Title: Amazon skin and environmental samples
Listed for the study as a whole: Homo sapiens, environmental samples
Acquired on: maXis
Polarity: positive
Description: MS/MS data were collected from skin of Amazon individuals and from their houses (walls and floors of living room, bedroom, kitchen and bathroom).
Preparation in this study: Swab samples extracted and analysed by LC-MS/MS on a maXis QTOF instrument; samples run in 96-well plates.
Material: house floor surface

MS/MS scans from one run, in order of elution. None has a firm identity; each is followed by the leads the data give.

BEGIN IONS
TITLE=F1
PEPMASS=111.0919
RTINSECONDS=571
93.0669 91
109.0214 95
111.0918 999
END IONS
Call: Ion formula probably C6H11N2+. A better scan would help confirm this.

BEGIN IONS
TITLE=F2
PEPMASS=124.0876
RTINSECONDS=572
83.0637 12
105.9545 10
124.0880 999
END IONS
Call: Ion formula probably C6H10N3+. A better scan would help confirm this.

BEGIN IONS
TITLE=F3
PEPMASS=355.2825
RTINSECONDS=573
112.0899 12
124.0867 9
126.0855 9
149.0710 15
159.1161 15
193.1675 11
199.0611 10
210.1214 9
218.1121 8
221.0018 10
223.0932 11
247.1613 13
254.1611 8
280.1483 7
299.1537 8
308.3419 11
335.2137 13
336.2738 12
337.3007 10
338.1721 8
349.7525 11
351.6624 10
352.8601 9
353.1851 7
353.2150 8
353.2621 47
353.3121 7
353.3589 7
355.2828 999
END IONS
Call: Ion formula probably C19H40NaO4+. Another ion of the same compound would help confirm this.

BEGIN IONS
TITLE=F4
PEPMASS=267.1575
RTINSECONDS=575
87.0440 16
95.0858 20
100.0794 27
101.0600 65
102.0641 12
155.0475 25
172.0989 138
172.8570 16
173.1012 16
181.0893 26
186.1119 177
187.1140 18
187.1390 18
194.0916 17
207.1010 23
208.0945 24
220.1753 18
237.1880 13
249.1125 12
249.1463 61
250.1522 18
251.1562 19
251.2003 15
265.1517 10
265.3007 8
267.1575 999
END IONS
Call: Precursor loses H2O to 249.1463. Low-mass fragments fit 95.0858 C7H11+, 87.0440 C4H7O2+. No confident formula. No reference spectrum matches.

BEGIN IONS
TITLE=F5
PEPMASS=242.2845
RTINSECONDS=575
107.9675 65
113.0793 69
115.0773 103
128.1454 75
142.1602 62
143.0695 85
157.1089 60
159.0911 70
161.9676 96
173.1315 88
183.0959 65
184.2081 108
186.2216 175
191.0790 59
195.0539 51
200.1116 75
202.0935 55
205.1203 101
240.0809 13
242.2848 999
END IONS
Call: Ion formula C16H36N+; adduct and structure open.

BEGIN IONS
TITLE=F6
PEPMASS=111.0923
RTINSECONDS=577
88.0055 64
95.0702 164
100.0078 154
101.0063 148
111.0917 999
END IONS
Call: Ion formula probably C6H11N2+. A better scan would help confirm this.

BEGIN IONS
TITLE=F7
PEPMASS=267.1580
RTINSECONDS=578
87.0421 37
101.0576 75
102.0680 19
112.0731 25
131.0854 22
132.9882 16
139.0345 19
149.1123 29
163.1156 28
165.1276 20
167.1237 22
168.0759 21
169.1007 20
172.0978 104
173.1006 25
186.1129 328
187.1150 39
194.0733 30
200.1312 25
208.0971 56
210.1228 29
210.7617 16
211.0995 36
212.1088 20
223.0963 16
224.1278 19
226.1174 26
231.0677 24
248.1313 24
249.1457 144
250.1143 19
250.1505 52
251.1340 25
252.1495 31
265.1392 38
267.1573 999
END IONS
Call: Low-mass fragments fit 131.0854 C10H11+. No confident formula. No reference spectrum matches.

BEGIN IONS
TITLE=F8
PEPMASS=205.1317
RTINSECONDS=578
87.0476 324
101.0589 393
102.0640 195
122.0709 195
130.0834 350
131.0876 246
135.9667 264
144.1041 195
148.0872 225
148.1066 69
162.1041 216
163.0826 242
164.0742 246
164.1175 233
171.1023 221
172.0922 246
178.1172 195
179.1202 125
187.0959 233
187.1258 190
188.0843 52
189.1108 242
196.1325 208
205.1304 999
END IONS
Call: Ion formula probably C10H18N2NaO+. This spectrum alone may not be enough to confirm it.

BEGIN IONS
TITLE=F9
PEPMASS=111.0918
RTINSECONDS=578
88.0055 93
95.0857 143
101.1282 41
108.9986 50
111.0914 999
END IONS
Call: Ion formula probably C6H11N2+.

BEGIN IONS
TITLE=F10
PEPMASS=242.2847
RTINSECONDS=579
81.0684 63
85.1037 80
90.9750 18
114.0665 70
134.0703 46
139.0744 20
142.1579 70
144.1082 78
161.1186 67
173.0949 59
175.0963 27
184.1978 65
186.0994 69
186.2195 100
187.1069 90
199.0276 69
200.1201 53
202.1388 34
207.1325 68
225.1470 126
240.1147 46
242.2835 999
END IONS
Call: Ion formula probably C16H36N+.

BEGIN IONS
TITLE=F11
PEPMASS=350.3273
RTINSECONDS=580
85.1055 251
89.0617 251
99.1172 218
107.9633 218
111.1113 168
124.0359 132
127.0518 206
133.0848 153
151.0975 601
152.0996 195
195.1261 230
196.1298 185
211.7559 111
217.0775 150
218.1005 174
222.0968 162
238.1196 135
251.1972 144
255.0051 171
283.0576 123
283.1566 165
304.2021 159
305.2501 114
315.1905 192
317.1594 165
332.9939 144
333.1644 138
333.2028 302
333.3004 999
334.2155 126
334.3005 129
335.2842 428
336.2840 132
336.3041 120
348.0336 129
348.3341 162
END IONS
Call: Ion formula probably C19H44NO4+.

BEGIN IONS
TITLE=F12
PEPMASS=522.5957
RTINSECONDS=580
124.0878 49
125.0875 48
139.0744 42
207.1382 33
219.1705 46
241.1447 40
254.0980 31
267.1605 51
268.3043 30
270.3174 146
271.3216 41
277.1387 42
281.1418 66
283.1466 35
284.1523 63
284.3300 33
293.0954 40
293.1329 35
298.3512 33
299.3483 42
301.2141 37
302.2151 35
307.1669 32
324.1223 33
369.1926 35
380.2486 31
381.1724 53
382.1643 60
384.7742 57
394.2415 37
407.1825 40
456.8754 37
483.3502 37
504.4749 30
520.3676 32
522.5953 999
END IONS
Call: Ion formula probably C36H76N+. A better scan would help confirm this.

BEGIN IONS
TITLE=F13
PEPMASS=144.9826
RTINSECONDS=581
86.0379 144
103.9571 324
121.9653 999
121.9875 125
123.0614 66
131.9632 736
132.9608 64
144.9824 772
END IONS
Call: Reads as inorganic or metal-containing ion. Estimated probability 0.80.

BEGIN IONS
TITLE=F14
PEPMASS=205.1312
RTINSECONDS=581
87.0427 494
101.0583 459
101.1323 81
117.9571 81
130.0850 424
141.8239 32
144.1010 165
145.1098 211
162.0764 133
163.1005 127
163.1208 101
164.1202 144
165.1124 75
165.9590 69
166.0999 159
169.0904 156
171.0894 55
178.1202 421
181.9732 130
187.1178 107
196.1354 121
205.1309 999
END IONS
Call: Precursor loses HCN to 178.1202, C2H2O to 163.1208, C2H4O2 to 145.1098. Low-mass fragments fit 101.1323 C7H17+. No confident formula. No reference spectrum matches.

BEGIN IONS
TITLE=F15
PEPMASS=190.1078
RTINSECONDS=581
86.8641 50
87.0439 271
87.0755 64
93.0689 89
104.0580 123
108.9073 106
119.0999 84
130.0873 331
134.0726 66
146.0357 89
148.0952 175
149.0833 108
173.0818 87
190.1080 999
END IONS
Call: Ion formula C8H16NO4+; adduct and structure open.

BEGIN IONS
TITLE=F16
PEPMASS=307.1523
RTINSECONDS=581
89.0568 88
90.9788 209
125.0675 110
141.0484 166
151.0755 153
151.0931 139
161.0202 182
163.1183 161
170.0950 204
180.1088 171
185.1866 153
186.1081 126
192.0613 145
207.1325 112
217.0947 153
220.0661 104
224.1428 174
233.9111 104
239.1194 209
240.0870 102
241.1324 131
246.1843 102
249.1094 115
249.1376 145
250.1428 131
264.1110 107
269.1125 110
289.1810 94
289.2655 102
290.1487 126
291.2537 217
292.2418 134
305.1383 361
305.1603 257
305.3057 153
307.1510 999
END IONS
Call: Ion formula probably C15H24NaO5+. A better scan would help confirm this.
